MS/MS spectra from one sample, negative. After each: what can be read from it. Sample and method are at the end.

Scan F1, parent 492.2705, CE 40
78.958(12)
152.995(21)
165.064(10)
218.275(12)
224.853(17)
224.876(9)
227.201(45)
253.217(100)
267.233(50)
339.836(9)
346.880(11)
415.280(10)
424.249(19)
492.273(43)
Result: Probably PE 18:1, C23H44NO8P, as [M-H]-. RT 547 s.
Peaks: 492.273 precursor; 267.233 C17H31O2-; 253.217 C16H29O2-; 227.201 C14H27O2-; 152.995 C3H6O5P-; 78.958 O3P-

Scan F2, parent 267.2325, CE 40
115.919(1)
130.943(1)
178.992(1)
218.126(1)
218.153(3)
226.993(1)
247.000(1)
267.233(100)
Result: Ion formula probably C17H31O2-. May be an in-source fragment. RT 547 s.

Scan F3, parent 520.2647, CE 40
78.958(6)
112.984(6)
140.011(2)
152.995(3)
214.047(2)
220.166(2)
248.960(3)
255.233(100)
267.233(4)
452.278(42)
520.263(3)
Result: Probably LPE 16:0, C21H44NO7P, as [M-H+HCOONa]-. This ion alone may not settle the call. RT 547 s.
Peaks: 520.263 precursor; 255.233 C16H31O2-; 112.984 C2H2NaO4-; 78.958 O3P-

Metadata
Source: Edwardsiella tarda
Instrument: Agilent 6470A
Material: Bacterial cells
Time: 5 h
Strain: ATCC 15947
Medium: M9 minimal medium
Treatment: exogenous L-arginine
Run details: chromatography: Normal phase; Agilent ZORBAX Eclipse Plus C18 (100 x 2.1 mm, 3.5 µm)
Data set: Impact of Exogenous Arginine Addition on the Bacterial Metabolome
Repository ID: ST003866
